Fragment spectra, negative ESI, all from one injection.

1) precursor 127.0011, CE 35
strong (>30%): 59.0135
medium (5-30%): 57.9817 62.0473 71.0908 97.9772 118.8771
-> Ion formula probably C3H4NaO4-. This ion alone may not settle the call. Confidence 0.85. Retention 14.5 min.
Peaks: 59.0135 C2H3O2- (CHNaO2 lost)

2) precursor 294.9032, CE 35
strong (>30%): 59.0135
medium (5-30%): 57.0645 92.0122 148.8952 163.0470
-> Reads as salt cluster ion (C4H6O8ClK2-). This scan alone may not settle the call. Confidence 0.95. Retention 14.6 min.

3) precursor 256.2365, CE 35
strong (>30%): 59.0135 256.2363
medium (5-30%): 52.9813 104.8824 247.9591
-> The ion is C16H31O2-. What was isolated is the M+1 isotope of that ion. Confidence 0.98. Retention 14.5 min.

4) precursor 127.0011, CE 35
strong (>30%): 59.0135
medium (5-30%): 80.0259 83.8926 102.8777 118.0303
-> Ion formula probably C3H4NaO4-. This ion alone may not settle the call. Confidence 0.72. Retention 14.6 min.
Peaks: 59.0135 C2H3O2- (CHNaO2 lost)

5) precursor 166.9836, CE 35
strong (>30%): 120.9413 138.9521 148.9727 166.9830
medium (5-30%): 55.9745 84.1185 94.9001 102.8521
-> Precursor loses H2O to 148.9727, C2H4 to 138.9521, C2H6O to 120.9413. Retention 14.5 min.

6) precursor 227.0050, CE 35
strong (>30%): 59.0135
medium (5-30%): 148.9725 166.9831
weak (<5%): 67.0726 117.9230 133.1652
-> Precursor loses C2H4O2 to 166.9831. Formula candidates: C8H8N2O2PS- (60% of fragment height). Retention 14.5 min.

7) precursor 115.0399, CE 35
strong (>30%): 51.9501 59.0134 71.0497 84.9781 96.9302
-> Ion formula probably C5H7O3-. Confidence 0.87. The spectrum may be mixed. Retention 14.6 min.
Peaks: 71.0497 C4H7O- (CO2 lost); 59.0134 C2H3O2- (C3H4O lost)
Structure candidates for C5H8O3 [M-H]-, most likely first: 5-oxopentanoate, O=CCCCC(=O)O 0.25; Ethyl pyruvate, CCOC(=O)C(C)=O 0.11; 2-(1-hydroxycyclopropyl)acetic acid, O=C(O)CC1(O)CC1 0.05; none of these 0.59

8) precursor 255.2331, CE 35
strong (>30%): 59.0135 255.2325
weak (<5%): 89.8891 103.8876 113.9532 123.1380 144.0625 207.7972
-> Ion C16H31O2-, likely [M-H]- of C16H32O2; structure open. Confidence 0.75. Retention 14.5 min.
Peaks: 255.2325 C16H31O2- precursor; 59.0135 C2H3O2- (C14H28 lost)
Structure candidates for C16H32O2 [M-H]-, most likely first: Tetradecyl acetate, CCCCCCCCCCCCCCOC(C)=O 0.13; tetradecan-2-yl acetate, CCCCCCCCCCCCC(C)OC(C)=O 0.03; none of these 0.84

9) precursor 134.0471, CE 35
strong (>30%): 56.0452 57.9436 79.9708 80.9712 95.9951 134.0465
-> Ion formula probably C5H4N5-. This scan alone may not settle the call. Much of the strong signal is not assigned to this ion. Retention 14.5 min.

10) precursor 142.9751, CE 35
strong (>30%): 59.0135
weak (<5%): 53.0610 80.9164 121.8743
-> Ion formula probably C2H4ClO5-. This ion alone may not settle the call. Confidence 0.75. The spectrum may be mixed. Retention 14.5 min.

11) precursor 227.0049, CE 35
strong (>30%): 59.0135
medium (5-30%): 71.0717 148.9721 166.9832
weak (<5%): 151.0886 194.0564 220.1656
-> Precursor loses C2H4O2 to 166.9832. Retention 14.5 min.

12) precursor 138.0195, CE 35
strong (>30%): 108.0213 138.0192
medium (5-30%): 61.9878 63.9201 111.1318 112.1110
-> The ion is C6H4NO3-. Retention 14.5 min.

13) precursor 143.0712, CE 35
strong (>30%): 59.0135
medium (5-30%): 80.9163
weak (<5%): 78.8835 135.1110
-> Ion C7H11O3-, likely [M-H]- of C7H12O3; structure open. Confidence 0.79. The spectrum may be mixed. Retention 14.5 min.
Peaks: 59.0135 C2H3O2- (C5H8O lost)

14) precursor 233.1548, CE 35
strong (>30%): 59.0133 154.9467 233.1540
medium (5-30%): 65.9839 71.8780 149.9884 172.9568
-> The ion is C15H21O2-. This scan alone may not settle the call. Much of the strong signal is not assigned to this ion. Retention 14.5 min.

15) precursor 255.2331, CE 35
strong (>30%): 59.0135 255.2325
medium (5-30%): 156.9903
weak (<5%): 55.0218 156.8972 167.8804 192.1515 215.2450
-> Ion C16H31O2-, likely [M-H]- of C16H32O2; structure open. Confidence 0.75. Retention 14.5 min.
Peaks: 255.2325 C16H31O2- precursor; 59.0135 C2H3O2- (C14H28 lost)
Structure candidates for C16H32O2 [M-H]-, most likely first: Tetradecyl acetate, CCCCCCCCCCCCCCOC(C)=O 0.13; none of these 0.87

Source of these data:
Organism: Vibrio cholerae
Acquired on: Thermo Fusion Orbitrap
Material: bacterial cells
Method: hilic neg
Strain: N16961 background
Run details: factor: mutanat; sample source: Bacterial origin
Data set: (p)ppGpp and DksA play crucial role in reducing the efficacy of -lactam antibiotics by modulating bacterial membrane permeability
